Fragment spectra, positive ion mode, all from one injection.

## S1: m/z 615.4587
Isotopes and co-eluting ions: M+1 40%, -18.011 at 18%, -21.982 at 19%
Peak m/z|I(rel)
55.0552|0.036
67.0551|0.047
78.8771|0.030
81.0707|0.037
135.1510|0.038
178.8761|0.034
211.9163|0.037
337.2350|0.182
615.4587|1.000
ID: Low-mass fragments fit 81.0707 C6H9+. Candidate ion formulas, none certain: C33H63N2O8+ (score 0.08, explains 35%). Elutes at 730 s. Collision energy 60.

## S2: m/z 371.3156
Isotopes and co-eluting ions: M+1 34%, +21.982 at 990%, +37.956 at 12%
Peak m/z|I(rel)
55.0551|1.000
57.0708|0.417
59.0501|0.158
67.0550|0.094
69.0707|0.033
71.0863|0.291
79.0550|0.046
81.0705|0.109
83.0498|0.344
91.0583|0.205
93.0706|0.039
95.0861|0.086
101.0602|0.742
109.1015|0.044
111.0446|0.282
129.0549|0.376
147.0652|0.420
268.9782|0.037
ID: Likely Di(2-ethylhexyl) adipate, CCCCC(CC)COC(=O)CCCCC(=O)OCC(CC)CCCC or a close isomer (C22H42O4, [M+H]+). Likely class: Fatty Acyls. Estimated probability 0.85. Elutes at 734 s. Collision energy 60.
Peaks:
m/z 55.0551 C4H7+
m/z 57.0708 C4H9+
m/z 59.0501 C3H7O+
m/z 67.0550 C5H7+
m/z 71.0863 C5H11+
m/z 79.0550 C6H7+
m/z 81.0705 C6H9+
m/z 83.0498 C5H7O+
m/z 95.0861 C7H11+
m/z 101.0602 C5H9O2+
m/z 109.1015 C8H13+
m/z 111.0446 C6H7O2+
m/z 129.0549 C6H9O3+
m/z 147.0652 C6H11O4+
Ranked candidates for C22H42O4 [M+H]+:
0.42 Di(2-ethylhexyl) adipate, CCCCC(CC)COC(=O)CCCCC(=O)OCC(CC)CCCC
0.58 not listed

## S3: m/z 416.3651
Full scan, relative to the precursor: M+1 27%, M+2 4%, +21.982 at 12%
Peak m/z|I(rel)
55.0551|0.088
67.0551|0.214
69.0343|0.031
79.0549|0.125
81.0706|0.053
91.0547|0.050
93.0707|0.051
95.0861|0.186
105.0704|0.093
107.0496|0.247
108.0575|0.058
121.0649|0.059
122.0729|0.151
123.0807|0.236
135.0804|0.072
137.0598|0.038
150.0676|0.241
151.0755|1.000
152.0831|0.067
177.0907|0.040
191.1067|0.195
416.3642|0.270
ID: Low-mass fragments fit 123.0807 C8H11O+, 121.0649 C8H9O+, 107.0496 C7H7O+, 105.0704 C8H9+, 95.0861 C7H11+, 93.0707 C7H9+, 91.0547 C7H7+, 81.0706 C6H9+, 79.0549 C6H7+. Elutes at 736 s. Collision energy 60.

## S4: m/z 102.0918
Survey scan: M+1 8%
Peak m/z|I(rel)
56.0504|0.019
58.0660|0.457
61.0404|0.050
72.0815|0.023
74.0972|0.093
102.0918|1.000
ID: Losses from the precursor: CO to 74.0972. Low-mass fragments fit 74.0972 C4H12N+, 72.0815 C4H10N+. Elutes at 738 s. Collision energy 60.

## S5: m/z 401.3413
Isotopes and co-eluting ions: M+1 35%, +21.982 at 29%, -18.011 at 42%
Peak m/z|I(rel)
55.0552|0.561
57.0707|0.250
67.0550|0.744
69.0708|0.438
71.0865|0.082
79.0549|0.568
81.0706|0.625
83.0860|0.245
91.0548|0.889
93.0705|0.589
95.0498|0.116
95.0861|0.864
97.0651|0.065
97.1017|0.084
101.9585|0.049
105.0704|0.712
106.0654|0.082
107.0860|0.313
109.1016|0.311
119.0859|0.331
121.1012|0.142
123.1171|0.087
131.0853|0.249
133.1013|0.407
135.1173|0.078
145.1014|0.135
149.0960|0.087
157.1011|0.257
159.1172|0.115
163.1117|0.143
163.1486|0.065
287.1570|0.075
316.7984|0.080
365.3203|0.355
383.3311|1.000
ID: Ion formula C27H45O2+; adduct and structure open. Estimated probability 1.00. Elutes at 738 s. Collision energy 60.
Peaks:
m/z 55.0552 C4H7+
m/z 57.0707 C4H9+
m/z 67.0550 C5H7+
m/z 69.0708 C5H9+
m/z 71.0865 C5H11+
m/z 79.0549 C6H7+
m/z 81.0706 C6H9+
m/z 83.0860 C6H11+
m/z 91.0548 C7H7+
m/z 93.0705 C7H9+
m/z 95.0498 C6H7O+
m/z 95.0861 C7H11+
m/z 97.0651 C6H9O+
m/z 97.1017 C7H13+
m/z 105.0704 C8H9+
m/z 107.0860 C8H11+
m/z 109.1016 C8H13+
m/z 119.0859 C9H11+
m/z 121.1012 C9H13+
m/z 123.1171 C9H15+
m/z 131.0853 C10H11+
m/z 133.1013 C10H13+
m/z 135.1173 C10H15+
m/z 145.1014 C11H13+
m/z 149.0960 C10H13O+
m/z 157.1011 C12H13+
m/z 159.1172 C12H15+
m/z 163.1117 C11H15O+
m/z 163.1486 C12H19+
Ranked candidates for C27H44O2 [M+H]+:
0.20 alfacalcidol, C=C1C(=CC=C2CCCC3(C)C2CCC3C(C)CCCC(C)C)CC(O)CC1O
0.09 Calcidiol, C=C1CCC(O)CC1=CC=C1CCCC2(C)C1CCC2C(C)CCCC(C)(C)O
0.06 C=C1C(=CC=C2CCCC3(C)C2CCC3C(C)CCCC(C)(C)O)CCCC1O
0.06 C=C1CC(O)C(O)CC1=CC=C1CCCC2(C)C1CCC2C(C)CCCC(C)C
0.59 not listed

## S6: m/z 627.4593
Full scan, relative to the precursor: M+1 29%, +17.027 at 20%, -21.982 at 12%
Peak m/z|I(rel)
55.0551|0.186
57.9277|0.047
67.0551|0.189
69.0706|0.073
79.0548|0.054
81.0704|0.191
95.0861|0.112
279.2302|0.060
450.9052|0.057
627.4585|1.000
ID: Low-mass fragments fit 95.0861 C7H11+, 81.0704 C6H9+, 79.0548 C6H7+, 69.0706 C5H9+. Elutes at 740 s. Collision energy 60.

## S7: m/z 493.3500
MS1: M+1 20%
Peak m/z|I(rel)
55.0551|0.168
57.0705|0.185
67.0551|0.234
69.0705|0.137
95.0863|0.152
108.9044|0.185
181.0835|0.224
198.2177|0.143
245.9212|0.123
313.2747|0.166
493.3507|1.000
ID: Tentative composition C27H50NaO6+. A better scan would help confirm this. Estimated probability 0.80. Elutes at 742 s. Collision energy 60.
Peaks:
m/z 55.0551 C4H7+
m/z 57.0705 C4H9+
m/z 67.0551 C5H7+
m/z 69.0705 C5H9+
m/z 95.0863 C7H11+
m/z 181.0835 C8H14NaO3+
m/z 313.2747 C19H37O3+ (loss of C8H13NaO3)
m/z 493.3507 C27H50NaO6+ (precursor)

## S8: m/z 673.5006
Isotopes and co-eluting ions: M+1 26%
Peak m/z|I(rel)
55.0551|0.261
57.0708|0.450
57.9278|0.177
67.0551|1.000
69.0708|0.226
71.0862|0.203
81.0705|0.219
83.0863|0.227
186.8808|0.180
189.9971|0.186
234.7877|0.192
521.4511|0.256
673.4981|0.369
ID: Low-mass fragments fit 83.0863 C6H11+, 81.0705 C6H9+, 71.0862 C5H11+. Elutes at 751 s. Collision energy 60.

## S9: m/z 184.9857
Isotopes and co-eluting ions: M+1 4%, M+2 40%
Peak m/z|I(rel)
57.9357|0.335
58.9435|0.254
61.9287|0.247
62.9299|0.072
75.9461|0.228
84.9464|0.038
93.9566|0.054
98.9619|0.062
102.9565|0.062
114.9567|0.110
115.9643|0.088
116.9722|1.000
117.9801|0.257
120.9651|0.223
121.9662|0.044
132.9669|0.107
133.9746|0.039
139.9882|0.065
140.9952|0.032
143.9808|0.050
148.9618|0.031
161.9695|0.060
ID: Reads as inorganic or metal-containing ion. Estimated probability 0.80. Elutes at 755 s. Collision energy 60.

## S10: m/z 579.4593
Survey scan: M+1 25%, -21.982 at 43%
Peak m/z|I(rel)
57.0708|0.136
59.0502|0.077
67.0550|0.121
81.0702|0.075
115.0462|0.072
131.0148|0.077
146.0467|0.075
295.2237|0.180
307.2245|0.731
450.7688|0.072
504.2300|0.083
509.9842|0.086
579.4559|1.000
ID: Low-mass fragments fit 146.0467 C6H4N5+, 81.0702 C6H9+. Elutes at 761 s. Collision energy 60.

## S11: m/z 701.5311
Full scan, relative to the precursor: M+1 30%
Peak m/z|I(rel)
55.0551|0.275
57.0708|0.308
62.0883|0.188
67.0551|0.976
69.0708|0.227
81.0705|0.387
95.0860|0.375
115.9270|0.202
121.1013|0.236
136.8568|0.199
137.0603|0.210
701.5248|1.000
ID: Low-mass fragments fit 137.0603 C8H9O2+, 121.1013 C9H13+, 95.0860 C7H11+, 81.0705 C6H9+. Elutes at 764 s. Collision energy 60.

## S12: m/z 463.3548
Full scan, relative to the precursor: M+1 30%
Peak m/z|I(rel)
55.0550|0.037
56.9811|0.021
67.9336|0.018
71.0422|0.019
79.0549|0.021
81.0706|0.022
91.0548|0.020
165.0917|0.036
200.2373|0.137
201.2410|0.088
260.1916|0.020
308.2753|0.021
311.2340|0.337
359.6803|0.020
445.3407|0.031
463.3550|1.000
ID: Low-mass fragments fit 91.0548 C7H7+, 81.0706 C6H9+, 79.0549 C6H7+. Elutes at 766 s. Collision energy 60.

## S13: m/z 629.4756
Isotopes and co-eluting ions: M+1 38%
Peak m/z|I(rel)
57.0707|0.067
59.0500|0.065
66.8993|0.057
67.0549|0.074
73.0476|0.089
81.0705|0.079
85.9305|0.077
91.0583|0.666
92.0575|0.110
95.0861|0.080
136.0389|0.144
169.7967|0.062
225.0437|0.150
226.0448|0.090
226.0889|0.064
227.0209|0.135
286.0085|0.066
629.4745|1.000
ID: Tentative composition C37H66NaO6+. This spectrum alone may not be enough to confirm it. Much of the strong signal is not assigned to this ion. Elutes at 768 s. Collision energy 60.

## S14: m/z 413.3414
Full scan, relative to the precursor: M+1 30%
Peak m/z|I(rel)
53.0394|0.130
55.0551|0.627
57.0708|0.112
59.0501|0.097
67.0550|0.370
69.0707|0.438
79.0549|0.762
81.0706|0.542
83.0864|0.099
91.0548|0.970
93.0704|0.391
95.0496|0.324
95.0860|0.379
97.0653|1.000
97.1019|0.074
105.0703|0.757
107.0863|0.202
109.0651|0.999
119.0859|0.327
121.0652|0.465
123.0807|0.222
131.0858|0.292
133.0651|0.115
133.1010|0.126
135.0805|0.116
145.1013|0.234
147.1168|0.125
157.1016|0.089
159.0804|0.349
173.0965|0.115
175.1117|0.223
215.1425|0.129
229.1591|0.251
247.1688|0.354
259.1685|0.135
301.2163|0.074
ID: Likely formula C28H44O2 ([M+H]+, ion C28H45O2+). Likely class: Steroids and steroid derivatives. Estimated probability 0.78. Elutes at 768 s. Collision energy 60.
Peaks:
m/z 53.0394 C4H5+
m/z 55.0551 C4H7+
m/z 57.0708 C4H9+
m/z 59.0501 C3H7O+
m/z 67.0550 C5H7+
m/z 69.0707 C5H9+
m/z 79.0549 C6H7+
m/z 81.0706 C6H9+
m/z 83.0864 C6H11+
m/z 91.0548 C7H7+
m/z 93.0704 C7H9+
m/z 95.0496 C6H7O+
m/z 95.0860 C7H11+
m/z 97.0653 C6H9O+
m/z 97.1019 C7H13+
m/z 105.0703 C8H9+
m/z 107.0863 C8H11+
m/z 109.0651 C7H9O+
m/z 119.0859 C9H11+
m/z 121.0652 C8H9O+
m/z 123.0807 C8H11O+
m/z 131.0858 C10H11+
m/z 133.0651 C9H9O+
m/z 133.1010 C10H13+
m/z 135.0805 C9H11O+
m/z 145.1013 C11H13+
m/z 147.1168 C11H15+
m/z 157.1016 C12H13+
m/z 159.0804 C11H11O+
m/z 173.0965 C12H13O+
m/z 175.1117 C12H15O+
m/z 229.1591 C16H21O+ (loss of C12H24O)
Ranked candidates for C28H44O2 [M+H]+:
0.09 C=C(CCC(C)C1CCC2C3CCC4=CC(=O)CCC4(C)C3CC(O)C12C)C(C)C (in silico)
0.03 CC(C)C(C)C=CC(C)C1CCC2C3CC=C4CC(=O)CCC4(C)C3C(O)CC12C (in silico)
0.88 not listed

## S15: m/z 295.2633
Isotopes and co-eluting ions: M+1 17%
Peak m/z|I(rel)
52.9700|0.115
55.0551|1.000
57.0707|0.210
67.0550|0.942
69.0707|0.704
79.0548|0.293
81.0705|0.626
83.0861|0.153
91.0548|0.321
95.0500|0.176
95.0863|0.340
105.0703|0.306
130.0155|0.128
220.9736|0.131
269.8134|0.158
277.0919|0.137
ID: Tentative composition C19H35O2+. This spectrum alone may not be enough to confirm it. Estimated probability 0.76. Elutes at 770 s. Collision energy 60.
Peaks:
m/z 55.0551 C4H7+
m/z 57.0707 C4H9+
m/z 67.0550 C5H7+
m/z 69.0707 C5H9+
m/z 79.0548 C6H7+
m/z 81.0705 C6H9+
m/z 83.0861 C6H11+
m/z 91.0548 C7H7+
m/z 95.0500 C6H7O+
m/z 95.0863 C7H11+
m/z 105.0703 C8H9+ (loss of C11H26O2)

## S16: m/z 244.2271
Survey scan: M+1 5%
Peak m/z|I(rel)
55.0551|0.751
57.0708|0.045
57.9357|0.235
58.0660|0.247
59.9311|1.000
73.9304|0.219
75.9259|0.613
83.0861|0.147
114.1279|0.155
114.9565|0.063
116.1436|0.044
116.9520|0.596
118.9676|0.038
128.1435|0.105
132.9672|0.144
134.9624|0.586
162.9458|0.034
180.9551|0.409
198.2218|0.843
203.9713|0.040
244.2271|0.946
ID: Likely formula C14H29NO2 ([M+H]+, ion C14H30NO2+). Much of the strong signal is not assigned to this ion. Elutes at 770 s. Collision energy 60.

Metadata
Source: Rattus norvegicus
Acquired on: Thermo Q Exactive Orbitrap
Sample: material: feces; health: CCl4-induced liver fibrosis; dose: 0.07875 g/kg body weight; time: 2 weeks; treatment: Rhododendron molle extract
Project: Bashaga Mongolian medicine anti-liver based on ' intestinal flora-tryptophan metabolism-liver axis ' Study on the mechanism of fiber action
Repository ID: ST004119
